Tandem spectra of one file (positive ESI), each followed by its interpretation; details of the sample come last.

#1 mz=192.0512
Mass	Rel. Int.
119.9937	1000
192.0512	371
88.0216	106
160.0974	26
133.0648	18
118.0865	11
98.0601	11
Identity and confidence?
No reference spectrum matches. No confident formula. tR 39 s.

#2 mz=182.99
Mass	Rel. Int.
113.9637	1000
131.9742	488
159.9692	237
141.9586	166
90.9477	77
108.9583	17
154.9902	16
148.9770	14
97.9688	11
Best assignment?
Likely inorganic or metal-containing ion. tR 57 s.

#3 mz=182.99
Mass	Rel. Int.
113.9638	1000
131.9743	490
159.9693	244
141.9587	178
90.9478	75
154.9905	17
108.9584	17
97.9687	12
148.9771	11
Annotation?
Likely inorganic or metal-containing ion. tR 93 s.

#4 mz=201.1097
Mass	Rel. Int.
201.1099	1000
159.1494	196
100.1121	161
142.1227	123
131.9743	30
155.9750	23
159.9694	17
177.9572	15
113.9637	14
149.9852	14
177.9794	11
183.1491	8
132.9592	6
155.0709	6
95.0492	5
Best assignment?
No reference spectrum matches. No confident formula. tR 175 s.

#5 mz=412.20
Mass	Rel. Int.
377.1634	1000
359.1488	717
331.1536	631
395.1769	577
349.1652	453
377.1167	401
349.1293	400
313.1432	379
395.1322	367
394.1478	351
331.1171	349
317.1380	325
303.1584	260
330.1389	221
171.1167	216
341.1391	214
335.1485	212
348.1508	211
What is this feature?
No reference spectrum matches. No confident formula. Low-mass fragments fit 171.1167 C13H15+. tR 308 s.

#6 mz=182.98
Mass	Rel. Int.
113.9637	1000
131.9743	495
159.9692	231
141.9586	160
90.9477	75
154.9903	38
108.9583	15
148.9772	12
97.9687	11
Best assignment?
Likely inorganic or metal-containing ion. tR 503 s.

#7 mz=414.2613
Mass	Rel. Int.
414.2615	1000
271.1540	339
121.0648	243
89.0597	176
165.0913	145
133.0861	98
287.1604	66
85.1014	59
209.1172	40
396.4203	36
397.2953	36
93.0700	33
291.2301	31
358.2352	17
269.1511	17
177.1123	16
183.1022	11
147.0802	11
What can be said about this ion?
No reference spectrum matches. No confident formula. Low-mass fragments fit 133.0861 C6H13O3+, 121.0648 C8H9O+, 93.0700 C7H9+, 89.0597 C4H9O2+, 85.1014 C6H13+. Often a marker: 133.0861 (polyethylene glycol unit), 89.0597 (polyethylene glycol unit); isomers are possible. tR 646 s.

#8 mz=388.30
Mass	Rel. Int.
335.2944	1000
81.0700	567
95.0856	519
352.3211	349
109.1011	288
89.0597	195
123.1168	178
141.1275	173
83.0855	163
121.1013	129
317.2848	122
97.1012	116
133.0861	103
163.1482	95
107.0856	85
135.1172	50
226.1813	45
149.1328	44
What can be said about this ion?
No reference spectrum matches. No confident formula. Low-mass fragments fit 163.1482 C12H19+, 141.1275 C9H17O+, 133.0861 C6H13O3+, 123.1168 C9H15+, 121.1013 C9H13+, 109.1011 C8H13+, 107.0856 C8H11+, 97.1012 C7H13+, 95.0856 C7H11+, 89.0597 C4H9O2+, 83.0855 C6H11+, 81.0700 C6H9+. Often a marker: 89.0597 (polyethylene glycol unit); isomers are possible. tR 663 s.

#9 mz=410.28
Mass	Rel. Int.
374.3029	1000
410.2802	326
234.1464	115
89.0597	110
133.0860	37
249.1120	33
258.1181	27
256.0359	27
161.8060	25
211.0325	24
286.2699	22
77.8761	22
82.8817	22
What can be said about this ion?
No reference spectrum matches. No confident formula. Low-mass fragments fit 89.0597 C4H9O2+. tR 664 s.

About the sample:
Source given for the study: environmental samples
Mass spectrometer: Q Exactive
Study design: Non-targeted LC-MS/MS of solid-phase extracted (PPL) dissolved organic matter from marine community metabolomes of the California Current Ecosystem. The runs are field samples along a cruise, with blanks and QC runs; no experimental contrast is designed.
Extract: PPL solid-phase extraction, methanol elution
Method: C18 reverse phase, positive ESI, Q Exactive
Material: seawater dissolved organic matter
Dataset: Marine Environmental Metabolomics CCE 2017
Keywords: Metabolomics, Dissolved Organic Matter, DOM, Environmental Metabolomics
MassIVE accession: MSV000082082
